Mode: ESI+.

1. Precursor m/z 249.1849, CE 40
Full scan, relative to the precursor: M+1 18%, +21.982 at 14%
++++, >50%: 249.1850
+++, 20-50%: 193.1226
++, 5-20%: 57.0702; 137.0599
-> Likely 3',5'-Bis(tert-butyl)-4'-hydroxyacetophenone, CC(=O)c1cc(C(C)(C)C)c(O)c(C(C)(C)C)c1 (C16H24O2, [M+H]+). Estimated probability 0.76. Retention time: 501 s.
Chance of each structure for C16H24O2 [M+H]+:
  3',5'-Bis(tert-butyl)-4'-hydroxyacetophenone, CC(=O)c1cc(C(C)(C)C)c(O)c(C(C)(C)C)c1: 0.76
  1-(3,5-ditert-butyl-2-hydroxyphenyl)ethanone, CC(=O)c1cc(C(C)(C)C)cc(C(C)(C)C)c1O: 0.03
  7-tert-butyl-2,2,8-trimethyl-3,4-dihydrochromen-6-ol, Cc1c2c(cc(O)c1C(C)(C)C)CCC(C)(C)O2: 0.03
  none of these: 0.18
Peak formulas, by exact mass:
  m/z 57.0702 C4H9+
  m/z 137.0599 C8H9O2+
  m/z 193.1226 C12H17O2+ (C4H8 lost)
  m/z 249.1850 C16H25O2+ (precursor)

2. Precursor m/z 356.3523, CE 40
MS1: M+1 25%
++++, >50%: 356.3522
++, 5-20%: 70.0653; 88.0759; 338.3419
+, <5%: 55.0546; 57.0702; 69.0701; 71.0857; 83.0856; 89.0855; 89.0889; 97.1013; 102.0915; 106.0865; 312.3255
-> [M+H]+ of C22H45NO2; probably n-oleyldiethanolamine, CCCCCCCCC=CCCCCCCCCN(CCO)CCO or a near isomer. Estimated probability 0.72. Retention time: 519 s.
Chance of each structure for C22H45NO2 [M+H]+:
  n-oleyldiethanolamine, CCCCCCCCC=CCCCCCCCCN(CCO)CCO: 0.72
  none of these: 0.28
Peak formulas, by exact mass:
  m/z 55.0546 C4H7+
  m/z 57.0702 C4H9+
  m/z 69.0701 C5H9+
  m/z 70.0653 C4H8N+
  m/z 71.0857 C5H11+
  m/z 83.0856 C6H11+
  m/z 88.0759 C4H10NO+
  m/z 97.1013 C7H13+
  m/z 102.0915 C5H12NO+
  m/z 106.0865 C4H12NO2+
  m/z 312.3255 C20H42NO+ (C2H4O lost)
  m/z 338.3419 C22H44NO+ (H2O lost)
  m/z 356.3522 C22H46NO2+ (precursor)

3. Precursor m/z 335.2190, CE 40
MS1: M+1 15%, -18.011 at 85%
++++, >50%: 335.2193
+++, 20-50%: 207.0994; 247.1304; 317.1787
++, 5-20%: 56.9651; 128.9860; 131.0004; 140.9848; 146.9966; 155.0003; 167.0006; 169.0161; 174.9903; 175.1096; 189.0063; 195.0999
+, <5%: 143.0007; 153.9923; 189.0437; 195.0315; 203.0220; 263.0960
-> Not annotated. Retention time: 532 s.

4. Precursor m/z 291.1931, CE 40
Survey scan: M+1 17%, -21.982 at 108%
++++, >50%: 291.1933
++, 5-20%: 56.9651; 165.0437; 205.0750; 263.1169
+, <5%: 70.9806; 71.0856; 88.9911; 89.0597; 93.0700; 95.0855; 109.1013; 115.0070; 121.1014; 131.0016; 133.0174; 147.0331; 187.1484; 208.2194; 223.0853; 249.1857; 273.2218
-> Ion formula C16H28NaO3+; adduct and structure open. This ion alone may not settle the call. Retention time: 536 s.

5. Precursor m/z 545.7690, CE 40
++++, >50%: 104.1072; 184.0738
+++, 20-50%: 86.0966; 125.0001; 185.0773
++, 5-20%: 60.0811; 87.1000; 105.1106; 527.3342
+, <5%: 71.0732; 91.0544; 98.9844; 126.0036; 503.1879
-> Unassigned. The spectrum may be mixed. Retention time: 560 s.

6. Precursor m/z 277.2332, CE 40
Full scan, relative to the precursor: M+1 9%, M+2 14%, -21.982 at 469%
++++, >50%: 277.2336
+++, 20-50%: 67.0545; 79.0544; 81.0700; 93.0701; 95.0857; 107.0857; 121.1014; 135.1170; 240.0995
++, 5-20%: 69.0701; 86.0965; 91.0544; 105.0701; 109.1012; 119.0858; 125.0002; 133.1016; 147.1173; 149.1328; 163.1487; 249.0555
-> Not annotated. Retention time: 565 s.

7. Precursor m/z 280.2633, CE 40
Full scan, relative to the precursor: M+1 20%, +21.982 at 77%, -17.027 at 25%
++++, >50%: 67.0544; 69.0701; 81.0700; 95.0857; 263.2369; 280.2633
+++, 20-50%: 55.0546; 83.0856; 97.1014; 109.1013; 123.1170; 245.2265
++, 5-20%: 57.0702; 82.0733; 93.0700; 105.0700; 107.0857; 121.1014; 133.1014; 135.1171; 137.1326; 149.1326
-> Tentatively the lipid FA 18:2 amide (C18H33NO, [M+H]+). Estimated probability 0.52. Retention time: 577 s.
Peak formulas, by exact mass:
  m/z 55.0546 C4H7+
  m/z 57.0702 C4H9+
  m/z 67.0544 C5H7+
  m/z 69.0701 C5H9+
  m/z 81.0700 C6H9+
  m/z 83.0856 C6H11+
  m/z 93.0700 C7H9+
  m/z 95.0857 C7H11+
  m/z 97.1014 C7H13+
  m/z 105.0700 C8H9+
  m/z 107.0857 C8H11+
  m/z 109.1013 C8H13+
  m/z 121.1014 C9H13+
  m/z 123.1170 C9H15+
  m/z 133.1014 C10H13+
  m/z 135.1171 C10H15+
  m/z 137.1326 C10H17+
  m/z 149.1326 C11H17+
  m/z 245.2265 C18H29+ (H2O + NH3 lost)
  m/z 263.2369 C18H31O+ (NH3 lost)
  m/z 280.2633 C18H34NO+ (precursor)

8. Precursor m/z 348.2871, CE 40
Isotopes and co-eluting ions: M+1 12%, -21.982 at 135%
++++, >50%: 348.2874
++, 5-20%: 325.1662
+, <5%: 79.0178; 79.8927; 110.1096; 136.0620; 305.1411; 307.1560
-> Not annotated. Retention time: 582 s.

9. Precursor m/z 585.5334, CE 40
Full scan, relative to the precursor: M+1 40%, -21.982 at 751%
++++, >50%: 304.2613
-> Ion formula C36H70N2NaO2+; adduct and structure open. This ion alone may not settle the call. Estimated probability 0.98. Retention time: 583 s.
Peak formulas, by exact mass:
  m/z 304.2613 C18H35NNaO+

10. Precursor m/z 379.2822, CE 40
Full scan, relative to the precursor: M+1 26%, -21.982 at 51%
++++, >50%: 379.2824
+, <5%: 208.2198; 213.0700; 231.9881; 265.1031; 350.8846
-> Ion formula C21H40NaO4+; adduct and structure open. This ion alone may not settle the call. Retention time: 585 s.

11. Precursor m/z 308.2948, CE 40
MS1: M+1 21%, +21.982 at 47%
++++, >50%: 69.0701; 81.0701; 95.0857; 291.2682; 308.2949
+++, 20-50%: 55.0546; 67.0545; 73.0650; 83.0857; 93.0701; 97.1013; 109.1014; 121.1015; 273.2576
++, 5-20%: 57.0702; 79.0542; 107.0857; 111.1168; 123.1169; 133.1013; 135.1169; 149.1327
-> C20H38NO+; most likely C20H37NO as [M+H]+. No structure assigned. Estimated probability 0.86. Retention time: 590 s.
Peak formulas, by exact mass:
  m/z 55.0546 C4H7+
  m/z 57.0702 C4H9+
  m/z 67.0545 C5H7+
  m/z 69.0701 C5H9+
  m/z 73.0650 C4H9O+
  m/z 79.0542 C6H7+
  m/z 81.0701 C6H9+
  m/z 83.0857 C6H11+
  m/z 93.0701 C7H9+
  m/z 95.0857 C7H11+
  m/z 97.1013 C7H13+
  m/z 107.0857 C8H11+
  m/z 109.1014 C8H13+
  m/z 111.1168 C8H15+
  m/z 121.1015 C9H13+
  m/z 123.1169 C9H15+
  m/z 133.1013 C10H13+
  m/z 135.1169 C10H15+
  m/z 149.1327 C11H17+
  m/z 273.2576 C20H33+ (H2O + NH3 lost)
  m/z 291.2682 C20H35O+ (NH3 lost)
  m/z 308.2949 C20H38NO+ (precursor)

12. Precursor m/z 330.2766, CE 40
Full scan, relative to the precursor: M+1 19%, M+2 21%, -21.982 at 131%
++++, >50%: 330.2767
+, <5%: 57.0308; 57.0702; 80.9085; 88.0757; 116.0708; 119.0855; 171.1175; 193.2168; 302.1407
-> Ion formula C20H37NNaO+; adduct and structure open. This ion alone may not settle the call. Retention time: 593 s.

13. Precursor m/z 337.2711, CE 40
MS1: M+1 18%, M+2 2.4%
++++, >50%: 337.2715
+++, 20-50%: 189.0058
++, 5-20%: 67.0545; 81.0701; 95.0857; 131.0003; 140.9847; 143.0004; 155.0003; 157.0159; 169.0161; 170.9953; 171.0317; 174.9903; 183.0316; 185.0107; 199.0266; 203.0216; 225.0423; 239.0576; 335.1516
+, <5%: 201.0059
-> No confident match or formula. Retention time: 596 s.

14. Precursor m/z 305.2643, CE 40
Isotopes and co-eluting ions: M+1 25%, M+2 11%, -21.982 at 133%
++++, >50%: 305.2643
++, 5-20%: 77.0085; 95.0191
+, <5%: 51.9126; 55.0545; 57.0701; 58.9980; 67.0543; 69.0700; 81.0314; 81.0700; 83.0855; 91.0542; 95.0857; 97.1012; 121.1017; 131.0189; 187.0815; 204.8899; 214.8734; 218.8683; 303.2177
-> Unknown. Retention time: 599 s.

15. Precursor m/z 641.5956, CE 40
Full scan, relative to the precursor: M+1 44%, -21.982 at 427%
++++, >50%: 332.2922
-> Ion formula probably C40H78N2NaO2+. This ion alone may not settle the call. Estimated probability 0.79. Retention time: 602 s.
Peak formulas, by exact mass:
  m/z 332.2922 C20H39NNaO+

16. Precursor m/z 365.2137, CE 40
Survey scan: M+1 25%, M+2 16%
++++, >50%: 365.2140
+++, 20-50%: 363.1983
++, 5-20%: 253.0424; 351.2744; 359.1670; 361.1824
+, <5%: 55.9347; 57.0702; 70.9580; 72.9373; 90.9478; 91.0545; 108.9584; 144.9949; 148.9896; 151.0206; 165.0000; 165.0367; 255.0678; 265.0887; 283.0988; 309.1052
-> Not annotated. Retention time: 620 s.

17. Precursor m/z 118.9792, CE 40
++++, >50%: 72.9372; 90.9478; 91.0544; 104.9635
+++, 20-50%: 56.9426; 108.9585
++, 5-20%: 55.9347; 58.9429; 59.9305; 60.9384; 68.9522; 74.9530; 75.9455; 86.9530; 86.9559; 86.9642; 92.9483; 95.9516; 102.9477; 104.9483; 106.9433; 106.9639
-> Likely inorganic or metal-containing ion. Estimated probability 0.80. The spectrum may be mixed. Retention time: 623 s.

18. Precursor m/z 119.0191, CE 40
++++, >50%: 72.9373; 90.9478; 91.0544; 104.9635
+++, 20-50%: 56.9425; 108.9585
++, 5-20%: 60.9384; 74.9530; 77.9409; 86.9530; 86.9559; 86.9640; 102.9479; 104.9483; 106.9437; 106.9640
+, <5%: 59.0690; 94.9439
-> Likely inorganic or metal-containing ion. Estimated probability 0.80. The spectrum may be mixed. Retention time: 624 s.

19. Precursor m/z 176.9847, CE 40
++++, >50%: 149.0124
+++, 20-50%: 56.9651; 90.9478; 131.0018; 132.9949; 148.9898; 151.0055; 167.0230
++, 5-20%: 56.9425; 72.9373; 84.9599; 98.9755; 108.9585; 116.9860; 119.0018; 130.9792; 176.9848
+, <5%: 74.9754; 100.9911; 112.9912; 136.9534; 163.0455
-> Likely metal adduct ion. Estimated probability 0.56. The spectrum may be mixed. Retention time: 628 s.

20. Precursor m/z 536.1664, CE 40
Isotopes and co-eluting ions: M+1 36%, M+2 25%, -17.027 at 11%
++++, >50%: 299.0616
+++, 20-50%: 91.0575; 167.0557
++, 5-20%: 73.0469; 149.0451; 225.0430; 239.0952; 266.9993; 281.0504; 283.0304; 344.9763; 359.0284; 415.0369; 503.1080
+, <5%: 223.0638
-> Likely siloxane background ion. Estimated probability 0.95. Retention time: 635 s.

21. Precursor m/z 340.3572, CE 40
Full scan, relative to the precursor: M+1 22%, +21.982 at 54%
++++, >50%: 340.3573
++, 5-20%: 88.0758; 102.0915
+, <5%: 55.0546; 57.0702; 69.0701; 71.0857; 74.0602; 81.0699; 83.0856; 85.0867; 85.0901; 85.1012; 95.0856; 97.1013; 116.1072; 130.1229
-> Tentatively Docosanamide, CCCCCCCCCCCCCCCCCCCCCC(N)=O or a related isomer (C22H45NO, [M+H]+). Class: Fatty Acyls. Estimated probability 0.65. Retention time: 637 s.
Chance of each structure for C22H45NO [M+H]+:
  Docosanamide, CCCCCCCCCCCCCCCCCCCCCC(N)=O: 0.65
  none of these: 0.35
Peak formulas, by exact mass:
  m/z 55.0546 C4H7+
  m/z 57.0702 C4H9+
  m/z 69.0701 C5H9+
  m/z 71.0857 C5H11+
  m/z 74.0602 C3H8NO+
  m/z 81.0699 C6H9+
  m/z 83.0856 C6H11+
  m/z 85.1012 C6H13+
  m/z 88.0758 C4H10NO+
  m/z 95.0856 C7H11+
  m/z 97.1013 C7H13+
  m/z 102.0915 C5H12NO+
  m/z 116.1072 C6H14NO+
  m/z 130.1229 C7H16NO+
  m/z 340.3573 C22H46NO+ (precursor)

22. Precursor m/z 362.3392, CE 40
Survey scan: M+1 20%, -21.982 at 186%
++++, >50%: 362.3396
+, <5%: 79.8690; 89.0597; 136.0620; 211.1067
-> Ion formula C22H45NNaO+; adduct and structure open. This ion alone may not settle the call. Retention time: 638 s.

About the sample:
Species: Mus musculus
Instrument: Thermo Q Exactive HF hybrid Orbitrap
Time: 2 days
Genotype: wild type
Method: positive mode, BEH C18
Material: brown adipose tissue
Treatment: cold exposure 4 C
Dataset: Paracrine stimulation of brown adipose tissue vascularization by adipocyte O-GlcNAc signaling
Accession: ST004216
